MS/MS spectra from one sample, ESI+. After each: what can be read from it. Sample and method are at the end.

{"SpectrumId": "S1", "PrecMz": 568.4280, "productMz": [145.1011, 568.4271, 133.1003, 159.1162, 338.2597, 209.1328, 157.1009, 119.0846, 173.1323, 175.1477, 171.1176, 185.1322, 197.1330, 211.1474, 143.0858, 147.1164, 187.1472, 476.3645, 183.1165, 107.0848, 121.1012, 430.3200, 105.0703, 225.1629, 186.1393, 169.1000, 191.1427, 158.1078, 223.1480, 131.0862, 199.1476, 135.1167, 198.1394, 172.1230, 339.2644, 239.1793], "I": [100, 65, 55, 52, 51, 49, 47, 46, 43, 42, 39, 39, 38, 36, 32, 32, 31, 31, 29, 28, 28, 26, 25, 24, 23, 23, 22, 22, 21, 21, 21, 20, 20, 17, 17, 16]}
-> Fragments with one fitting formula: 173.1323 C13H17+, 171.1176 C13H15+, 159.1162 C12H15+, 157.1009 C12H13+, 147.1164 C11H15+, 145.1011 C11H13+, 143.0858 C11H11+, 135.1167 C10H15+, 133.1003 C10H13+, 131.0862 C10H11+, 121.1012 C9H13+, 119.0846 C9H11+, 107.0848 C8H11+, 105.0703 C8H9+. Candidate ion formulas, none certain: C36H59NO2P+ 0.12. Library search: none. Observed at 579 s.

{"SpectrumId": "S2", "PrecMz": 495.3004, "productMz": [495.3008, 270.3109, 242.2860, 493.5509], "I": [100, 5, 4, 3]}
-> The ion is C29H45NaO3P+. Another ion of the same compound would help confirm this. Observed at 588 s.

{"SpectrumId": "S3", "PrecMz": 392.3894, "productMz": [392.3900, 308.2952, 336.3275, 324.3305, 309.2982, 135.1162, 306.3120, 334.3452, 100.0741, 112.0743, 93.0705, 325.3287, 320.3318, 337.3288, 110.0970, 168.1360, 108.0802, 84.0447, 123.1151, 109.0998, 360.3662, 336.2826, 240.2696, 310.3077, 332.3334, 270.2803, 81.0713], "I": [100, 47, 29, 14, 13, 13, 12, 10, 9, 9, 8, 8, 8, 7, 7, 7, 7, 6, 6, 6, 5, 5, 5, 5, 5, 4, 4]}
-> Mass differences fit C4H8 to 336.3275. Candidate ion formulas, none certain: C26H50NO+ 0.64. The first would be C26H49NO as [M+H]+. Assuming C26H50NO+: peaks explained: 336.3275 C22H42NO+, 334.3452 C23H44N+, 320.3318 C22H42N+, 308.2952 C20H38NO+, 270.2803 C17H36NO+, 240.2696 C16H34N+, 135.1162 C10H15+, 110.0970 C7H12N+, 108.0802 C7H10N+, 93.0705 C7H9+, 84.0447 C4H6NO+. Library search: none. Observed at 606 s.

{"SpectrumId": "S4", "PrecMz": 366.3737, "productMz": [366.3737, 114.0914, 203.0517, 97.0894, 115.0938, 296.3260, 284.2957, 185.0396, 364.3620, 82.0668, 204.0559, 338.3759, 71.0883, 308.3280, 326.3302], "I": [100, 26, 6, 4, 3, 3, 3, 2, 2, 2, 2, 1, 1, 1, 1], "ann": ["C24H48NO+ precursor", "C6H12NO+", "", "", "", "", "C18H38NO+ (C6H10 lost)", "", "", "", "", "C23H48N+ (CO lost)", "", "", ""]}
-> Ion formula probably C24H48NO+. Observed at 611 s.
Structure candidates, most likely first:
  2-cyclobutyl-N-octadecylacetamide, CCCCCCCCCCCCCCCCCCNC(=O)CC1CCC1 as [M+H]+: 0.18
  1-methyl-1-octadecylpiperidin-1-ium-4-one, CCCCCCCCCCCCCCCCCC[N+]1(C)CCC(=O)CC1 as [M]+: 0.04
  none of these: 0.78

{"SpectrumId": "S5", "PrecMz": 551.5048, "productMz": [551.5031, 239.2377, 123.1173, 282.2819, 296.2607, 137.1376, 299.2538, 109.1008], "I": [100, 36, 20, 17, 14, 14, 12, 11], "ann": ["C35H67O4+ precursor", "C16H31O+", "C9H15+", "", "", "", "", "C8H13+"]}
-> Ion formula probably C35H67O4+. Class: Glycerolipids. Observed at 613 s.

{"SpectrumId": "S6", "PrecMz": 368.3890, "productMz": [368.3884, 200.2012, 228.2330, 256.2655, 172.1689, 201.2016, 102.0917], "I": [100, 13, 4, 4, 3, 3, 2], "ann": ["C24H50NO+ precursor", "C12H26NO+", "C14H30NO+", "", "C10H22NO+", "", "C5H12NO+"]}
-> [M+H]+ of C24H49NO; a weak lead is N-octylhexadecanamide, CCCCCCCCCCCCCCCC(=O)NCCCCCCCC or something close to it. Class: Fatty Acyls. Observed at 617 s.
Structure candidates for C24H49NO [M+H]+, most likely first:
  N-dodecyldodecanamide, CCCCCCCCCCCCNC(=O)CCCCCCCCCCC: 0.27
  N-octylhexadecanamide, CCCCCCCCCCCCCCCC(=O)NCCCCCCCC: 0.16
  N-decyltetradecanamide, CCCCCCCCCCCCCC(=O)NCCCCCCCCCC: 0.10
  none of these: 0.47

{"SpectrumId": "S7", "PrecMz": 736.4911, "productMz": [304.2633, 184.0731, 335.2573, 305.2668, 336.2618, 597.4904, 734.5702, 185.0763, 598.4930, 306.2729, 261.2201, 86.0969], "I": [100, 93, 51, 23, 12, 11, 8, 6, 3, 3, 2, 2], "ann": ["C20H34NO+", "C5H15NO4P+", "C21H35O3+", "", "", "C39H65O4+", "", "", "", "", "", ""]}
-> Ion formula probably C41H71NO8P+. Observed at 617 s.

{"SpectrumId": "S8", "PrecMz": 736.4892, "productMz": [304.2637, 184.0733, 335.2580, 305.2657, 597.4897, 336.2632, 598.4948, 551.5016, 734.5649, 185.0767, 306.2723, 337.2674, 299.2586, 561.4863], "I": [100, 68, 55, 22, 14, 12, 7, 5, 5, 4, 4, 3, 3, 2], "ann": ["C20H34NO+", "C5H15NO4P+", "C21H35O3+", "", "C39H65O4+", "", "", "C35H67O4+", "", "", "", "", "", ""]}
-> Ion formula probably C41H71NO8P+. Observed at 620 s.

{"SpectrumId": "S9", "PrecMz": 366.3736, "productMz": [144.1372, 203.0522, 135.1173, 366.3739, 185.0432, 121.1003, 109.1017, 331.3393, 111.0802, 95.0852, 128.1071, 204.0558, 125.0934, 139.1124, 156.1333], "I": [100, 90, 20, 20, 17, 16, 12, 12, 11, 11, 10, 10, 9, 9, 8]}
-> The ion is C24H48NO+. This scan alone may not settle the call. Observed at 621 s.

{"SpectrumId": "S10", "PrecMz": 736.4929, "productMz": [304.2634, 184.0735, 335.2577, 305.2677, 597.4879, 336.2634, 734.5748, 551.5042, 185.0764, 598.4918, 306.2722, 337.2751, 299.2578, 561.4862, 595.4759], "I": [100, 70, 46, 21, 17, 11, 8, 5, 5, 5, 5, 4, 4, 4, 3], "ann": ["C20H34NO+", "C5H15NO4P+", "C21H35O3+", "", "C39H65O4+", "", "", "C35H67O4+", "", "", "", "C21H37O3+", "C18H35O3+", "", ""]}
-> Ion formula probably C41H71NO8P+. Observed at 621 s.

{"SpectrumId": "S11", "PrecMz": 429.3733, "productMz": [165.0912, 191.1073, 205.1225, 149.0949, 163.1121, 177.0894, 429.3731, 219.1392, 166.0939, 151.0763, 187.1113, 137.0986, 175.1109, 289.2150, 163.0732, 107.0844, 178.0935, 109.1005, 261.1874, 173.1310, 95.0839, 201.1293, 139.0760, 203.1044, 203.1388, 177.1336, 233.1602, 206.1259, 192.1080, 179.1047, 121.1011, 204.1157, 159.1166, 176.0820, 135.0824, 164.1171], "I": [100, 20, 19, 19, 15, 15, 12, 11, 8, 7, 6, 6, 6, 5, 5, 5, 4, 4, 4, 4, 4, 4, 4, 4, 4, 3, 3, 3, 3, 3, 3, 3, 3, 3, 3, 3], "ann": ["C10H13O2+", "C12H15O2+", "C13H17O2+", "", "C11H15O+", "", "C29H49O2+ precursor", "", "", "", "C13H15O+", "", "C12H15O+", "C19H29O2+", "", "", "", "C8H13+", "", "", "", "", "", "", "", "", "", "", "", "", "", "", "", "", "", ""]}
-> The ion is C29H49O2+. Class: Prenol lipids. This scan alone may not settle the call. Observed at 634 s.
Structure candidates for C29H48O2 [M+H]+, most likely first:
  C=C(C)CCCC(C)CCCC(C)CCCC1(C)CCc2c(C)c(O)c(C)c(C)c2O1: 0.30
  C=C(C)C(CCC(C)CCCC(C)C)CCC1(C)CCc2c(C)c(O)c(C)c(C)c2O1: 0.03
  none of these: 0.67

{"SpectrumId": "S12", "PrecMz": 593.5147, "productMz": [313.2737, 337.2742, 575.5043, 311.2573, 314.2767, 339.2899, 338.2776, 576.5058, 263.2369, 239.2369, 109.1005, 95.0866, 245.2245, 257.2473, 135.1162, 593.5135, 312.2584, 340.2927, 121.1010, 163.1475, 123.1168, 137.1312, 147.1165, 81.0700, 151.1459, 265.2522, 111.1179, 149.1318, 577.5106, 264.2404, 119.0838, 175.1499, 97.1021, 315.2841, 219.2117], "I": [100, 72, 31, 24, 22, 21, 17, 14, 13, 7, 6, 6, 5, 5, 5, 5, 4, 4, 4, 4, 4, 4, 3, 3, 3, 3, 3, 3, 3, 2, 2, 2, 2, 2, 2], "ann": ["C19H37O3+", "C21H37O3+", "C37H67O4+ (H2O lost)", "C19H35O3+", "", "C21H39O3+", "", "", "C18H31O+", "C16H31O+", "C8H13+", "", "", "C16H33O2+", "C10H15+", "C37H69O5+ precursor", "", "", "C9H13+", "", "", "", "", "", "", "", "", "", "", "", "", "", "", "", ""]}
-> Ion formula probably C37H69O5+. Observed at 634 s.

{"SpectrumId": "S13", "PrecMz": 772.6291, "productMz": [592.5660, 593.5730, 610.5792, 282.2787, 611.5790, 264.2673, 195.0019, 574.5551, 328.3184, 594.5764, 365.1079, 283.2811, 575.5599, 247.2422, 612.5887, 637.4771, 121.1010, 300.2918, 595.5775, 310.3061, 769.4802, 252.2720, 265.2645, 329.3250], "I": [100, 45, 30, 22, 14, 10, 10, 7, 7, 7, 7, 6, 5, 4, 4, 4, 3, 3, 2, 2, 2, 2, 2, 2], "ann": ["C38H74NO3+", "", "C38H76NO4+", "C18H36NO+", "C42H75O2+", "C18H34N+", "", "C38H72NO2+", "", "", "", "", "", "C18H31+", "", "", "", "", "", "", "", "", "", ""]}
-> C44H86NO9+; most likely C44H85NO9 as [M+H]+. No structure assigned. Class: Sphingolipids. Observed at 675 s.

{"SpectrumId": "S14", "PrecMz": 715.4320, "productMz": [573.4885, 148.9966, 715.4310, 589.4232, 574.4888, 590.4257, 567.4368, 575.4962, 568.4429, 304.2606, 562.5349, 317.2080, 713.5833, 335.2570, 465.2395, 426.4082, 712.4107, 239.2310, 437.2089, 121.1013, 135.1159, 95.0853, 119.0882, 591.4287, 280.2620], "I": [100, 54, 50, 31, 28, 19, 15, 12, 8, 8, 7, 6, 6, 5, 5, 4, 4, 4, 4, 4, 4, 3, 3, 3, 3], "ann": ["C37H65O4+", "C2H7NaO4P+", "C39H65NaO8P+ precursor", "", "", "", "C35H60NaO4+", "", "", "", "", "C18H30NaO3+", "", "", "", "", "", "", "", "", "", "", "", "", ""]}
-> Ion formula probably C39H65NaO8P+. Observed at 695 s.
Structure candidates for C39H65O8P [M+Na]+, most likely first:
  CCC=CCC=CCC=CCCCCCCCC(=O)OC(COC(=O)CCCCCC=CCC=CCC=CCC)COP(=O)(O)OCC: 0.26
  CCC=CCC=CCC=CCC=CCC=CCCCC(=O)OC(COC(=O)CCCCCCCC=CCCCC)COP(=O)(O)OCC: 0.09
  CCC=CCC=CCC=CCC=CCC=CCC=CCCC(=O)OC(COC(=O)CCCCCCCCCCC)COP(=O)(O)OCC: 0.08
  CCC=CCC=CCC=CCC=CCCC(=O)OC(COC(=O)CCCCCCCC=CCC=CCCCCC)COP(=O)(O)OCC: 0.08
  none of these: 0.49

{"SpectrumId": "S15", "PrecMz": 680.4800, "productMz": [607.3912, 551.3289, 495.2668, 663.4525, 608.3947, 552.3323, 664.4597, 496.2708, 439.2041, 609.3976, 665.4655, 553.3340, 677.4009, 440.2054, 497.2794, 365.1083], "I": [100, 97, 78, 67, 41, 38, 32, 29, 17, 8, 7, 7, 4, 4, 3, 3], "ann": ["C38H56O4P+ (C4H11N lost)", "C34H48O4P+", "C30H40O4P+", "C42H64O4P+ (NH3 lost)", "", "", "C42H65O4P+•", "", "C26H32O4P+", "", "", "", "", "", "", ""]}
-> Likely Tris(2,4-di-tert-butylphenyl)phosphate, CC(C)(C)c1ccc(OP(=O)(Oc2ccc(C(C)(C)C)cc2C(C)(C)C)Oc2ccc(C(C)(C)C)cc2C(C)(C)C)c(C(C)(C)C)c1 (C42H63O4P, [M+NH4]+). Class: Organic phosphoric acids and derivatives. Observed at 710 s.
Structure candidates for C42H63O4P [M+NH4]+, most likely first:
  Tris(2,4-di-tert-butylphenyl)phosphate, CC(C)(C)c1ccc(OP(=O)(Oc2ccc(C(C)(C)C)cc2C(C)(C)C)Oc2ccc(C(C)(C)C)cc2C(C)(C)C)c(C(C)(C)C)c1: 0.80
  none of these: 0.20

{"SpectrumId": "S16", "PrecMz": 537.5364, "productMz": [282.2787, 283.2835, 299.3043, 281.2961, 300.3093, 537.5395, 284.2840, 310.3121, 203.0536, 535.3193], "I": [100, 21, 15, 15, 5, 3, 3, 3, 2, 2], "ann": ["C18H36NO+", "", "C18H39N2O+", "C18H37N2+", "", "C34H69N2O2+ precursor", "", "", "", ""]}
-> [M+H]+ of C34H68N2O2; a weak lead is N-[2-(hexadecanoylamino)ethyl]hexadecanamide, CCCCCCCCCCCCCCCC(=O)NCCNC(=O)CCCCCCCCCCCCCCC or something close to it. Class: Fatty Acyls. Observed at 719 s.
Structure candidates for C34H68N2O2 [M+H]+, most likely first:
  N-[2-(hexadecanoylamino)ethyl]hexadecanamide, CCCCCCCCCCCCCCCC(=O)NCCNC(=O)CCCCCCCCCCCCCCC: 0.68
  none of these: 0.32

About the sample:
Source given for the study: food metagenome
Instrument: maXis
This injection: food category: food_source_plant; method: C18 reverse phase UHPLC, ESI positive, Bruker maXis impact HD; setting: solid material, frozen; extract: ethanol-water (19:1); material: Banana_raw
Data set: GFOP - Food - Beverage - Data set 1
Tags: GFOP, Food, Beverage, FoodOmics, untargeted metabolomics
